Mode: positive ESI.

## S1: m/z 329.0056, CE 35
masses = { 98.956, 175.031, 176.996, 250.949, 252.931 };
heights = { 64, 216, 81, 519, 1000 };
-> Reads as inorganic or metal-containing ion. A better scan would help confirm this. RT 2173 s.

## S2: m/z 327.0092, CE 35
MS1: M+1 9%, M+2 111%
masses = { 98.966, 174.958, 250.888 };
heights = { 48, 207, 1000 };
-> Reads as inorganic or metal-containing ion. RT 2174 s.

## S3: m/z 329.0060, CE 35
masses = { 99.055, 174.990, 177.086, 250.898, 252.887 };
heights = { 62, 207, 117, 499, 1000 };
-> Reads as inorganic or metal-containing ion. A better scan would help confirm this. RT 2176 s.

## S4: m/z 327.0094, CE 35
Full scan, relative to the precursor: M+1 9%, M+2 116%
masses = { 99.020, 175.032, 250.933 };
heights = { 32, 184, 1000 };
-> Reads as inorganic or metal-containing ion. RT 2177 s.

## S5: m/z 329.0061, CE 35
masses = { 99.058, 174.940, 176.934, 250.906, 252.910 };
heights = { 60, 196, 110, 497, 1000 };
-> Reads as inorganic or metal-containing ion. RT 2178 s.

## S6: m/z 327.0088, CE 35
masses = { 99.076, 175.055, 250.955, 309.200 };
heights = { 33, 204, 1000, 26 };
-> Reads as inorganic or metal-containing ion. A better scan would help confirm this. RT 2179 s.

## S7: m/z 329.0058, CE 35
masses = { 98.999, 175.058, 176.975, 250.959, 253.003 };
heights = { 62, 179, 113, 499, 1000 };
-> Reads as inorganic or metal-containing ion. A better scan would help confirm this. RT 2179 s.

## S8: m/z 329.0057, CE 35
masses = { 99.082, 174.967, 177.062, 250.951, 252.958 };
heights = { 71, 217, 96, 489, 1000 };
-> Reads as inorganic or metal-containing ion. RT 2181 s.

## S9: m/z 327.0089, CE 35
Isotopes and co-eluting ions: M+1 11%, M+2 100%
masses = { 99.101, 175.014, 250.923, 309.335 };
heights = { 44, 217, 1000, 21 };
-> Reads as inorganic or metal-containing ion. A better scan would help confirm this. RT 2181 s.

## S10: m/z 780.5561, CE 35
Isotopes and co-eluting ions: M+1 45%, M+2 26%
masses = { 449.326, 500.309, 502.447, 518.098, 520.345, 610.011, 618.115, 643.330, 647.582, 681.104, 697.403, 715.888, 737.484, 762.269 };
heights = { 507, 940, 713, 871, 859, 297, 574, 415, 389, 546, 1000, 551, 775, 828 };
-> Ion formula probably C42H80NNaO8P+. This ion alone may not settle the call. Some main peaks are unassigned, so the spectrum may be mixed. RT 2182 s.

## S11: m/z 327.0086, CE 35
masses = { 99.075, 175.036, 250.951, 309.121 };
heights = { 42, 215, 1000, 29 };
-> Reads as inorganic or metal-containing ion. A better scan would help confirm this. RT 2182 s.

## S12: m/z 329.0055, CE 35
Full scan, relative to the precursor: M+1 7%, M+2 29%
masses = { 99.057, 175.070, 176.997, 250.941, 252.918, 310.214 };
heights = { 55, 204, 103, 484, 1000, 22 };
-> Reads as inorganic or metal-containing ion. A better scan would help confirm this. RT 2182 s.

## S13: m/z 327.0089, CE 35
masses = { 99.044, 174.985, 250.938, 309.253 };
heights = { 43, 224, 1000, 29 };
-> Reads as inorganic or metal-containing ion. RT 2184 s.

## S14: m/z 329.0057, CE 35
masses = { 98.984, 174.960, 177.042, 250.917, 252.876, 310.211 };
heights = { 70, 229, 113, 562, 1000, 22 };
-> Reads as inorganic or metal-containing ion. RT 2184 s.

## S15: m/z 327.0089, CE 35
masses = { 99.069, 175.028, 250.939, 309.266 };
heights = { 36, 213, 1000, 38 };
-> Reads as inorganic or metal-containing ion. A better scan would help confirm this. RT 2186 s.

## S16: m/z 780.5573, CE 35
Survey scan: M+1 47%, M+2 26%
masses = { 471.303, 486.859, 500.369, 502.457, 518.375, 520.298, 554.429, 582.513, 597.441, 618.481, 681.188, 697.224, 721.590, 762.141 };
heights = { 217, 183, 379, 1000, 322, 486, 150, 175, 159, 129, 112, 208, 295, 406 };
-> Ion formula probably C42H80NNaO8P+. RT 2187 s.
Peaks:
518.375 C29H54NNaO3P+
520.298 C23H48NNaO8P+

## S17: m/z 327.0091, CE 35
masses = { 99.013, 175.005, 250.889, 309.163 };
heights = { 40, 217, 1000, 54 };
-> Reads as inorganic or metal-containing ion. A better scan would help confirm this. RT 2188 s.

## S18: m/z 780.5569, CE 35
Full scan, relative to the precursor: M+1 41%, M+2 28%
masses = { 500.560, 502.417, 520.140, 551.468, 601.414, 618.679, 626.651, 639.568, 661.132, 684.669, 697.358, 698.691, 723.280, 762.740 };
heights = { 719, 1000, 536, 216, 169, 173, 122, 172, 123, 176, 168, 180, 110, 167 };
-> Ion formula probably C42H80NNaO8P+. This ion alone may not settle the call. RT 2189 s.

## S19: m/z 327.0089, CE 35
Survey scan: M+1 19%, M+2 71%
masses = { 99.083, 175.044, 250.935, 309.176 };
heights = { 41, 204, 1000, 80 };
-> Reads as inorganic or metal-containing ion. A better scan would help confirm this. RT 2189 s.

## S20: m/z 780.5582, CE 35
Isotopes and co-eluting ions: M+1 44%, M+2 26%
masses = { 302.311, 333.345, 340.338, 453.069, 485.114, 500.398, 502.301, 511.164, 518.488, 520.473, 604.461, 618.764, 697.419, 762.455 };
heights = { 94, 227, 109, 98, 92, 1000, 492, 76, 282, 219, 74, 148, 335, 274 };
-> Ion formula probably C42H80NNaO8P+. RT 2190 s.

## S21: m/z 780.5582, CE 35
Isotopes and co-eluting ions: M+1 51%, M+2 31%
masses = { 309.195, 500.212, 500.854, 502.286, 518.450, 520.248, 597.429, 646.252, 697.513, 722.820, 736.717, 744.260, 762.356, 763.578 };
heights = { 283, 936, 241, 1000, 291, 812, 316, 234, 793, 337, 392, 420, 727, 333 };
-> Ion formula probably C42H80NNaO8P+. This ion alone may not settle the call. Some main peaks are unassigned, so the spectrum may be mixed. RT 2192 s.

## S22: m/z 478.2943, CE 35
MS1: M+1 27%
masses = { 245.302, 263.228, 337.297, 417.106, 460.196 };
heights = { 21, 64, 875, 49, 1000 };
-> Ion formula probably C23H45NO7P+. A better scan would help confirm this. Some main peaks are unassigned, so the spectrum may be mixed. RT 2263 s.

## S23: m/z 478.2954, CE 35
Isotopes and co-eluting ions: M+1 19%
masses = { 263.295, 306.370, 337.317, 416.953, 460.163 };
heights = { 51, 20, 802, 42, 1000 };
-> Ion formula probably C23H45NO7P+. A better scan would help confirm this. Some main peaks are unassigned, so the spectrum may be mixed. RT 2264 s.

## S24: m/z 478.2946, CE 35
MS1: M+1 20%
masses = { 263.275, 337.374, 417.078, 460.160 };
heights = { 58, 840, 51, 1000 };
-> Ion formula probably C23H45NO7P+. A better scan would help confirm this. Some main peaks are unassigned, so the spectrum may be mixed. RT 2265 s.

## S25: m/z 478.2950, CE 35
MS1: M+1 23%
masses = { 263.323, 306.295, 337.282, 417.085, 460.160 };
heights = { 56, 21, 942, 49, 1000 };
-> Ion formula probably C23H45NO7P+. A better scan would help confirm this. Some main peaks are unassigned, so the spectrum may be mixed. RT 2267 s.

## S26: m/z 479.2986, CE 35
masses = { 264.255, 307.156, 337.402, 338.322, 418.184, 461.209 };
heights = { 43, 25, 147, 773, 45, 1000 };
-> Ion formula probably C23H45NO7P+. The selected precursor is its M+1 isotope peak. RT 2268 s.

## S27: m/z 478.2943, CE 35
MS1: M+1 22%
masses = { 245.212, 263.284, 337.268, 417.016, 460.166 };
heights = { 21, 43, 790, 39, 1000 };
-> Ion formula probably C23H45NO7P+. A better scan would help confirm this. Some main peaks are unassigned, so the spectrum may be mixed. RT 2270 s.

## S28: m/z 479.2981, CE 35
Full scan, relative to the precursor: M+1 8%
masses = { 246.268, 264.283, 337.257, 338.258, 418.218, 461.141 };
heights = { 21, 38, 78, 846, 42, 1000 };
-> Ion formula probably C23H45NO7P+. The selected precursor is its M+1 isotope peak. RT 2271 s.

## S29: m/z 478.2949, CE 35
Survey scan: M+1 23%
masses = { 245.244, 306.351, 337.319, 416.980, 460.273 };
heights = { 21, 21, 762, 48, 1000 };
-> Ion formula probably C23H45NO7P+. A better scan would help confirm this. Some main peaks are unassigned, so the spectrum may be mixed. RT 2272 s.

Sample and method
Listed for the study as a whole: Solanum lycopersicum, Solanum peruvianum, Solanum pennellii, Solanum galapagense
Instrument: LTQ-FT (Thermo Fisher Scientific)
This injection: organism: Solanum pennellii; cultivar: LA0716; tissue: fruit
Data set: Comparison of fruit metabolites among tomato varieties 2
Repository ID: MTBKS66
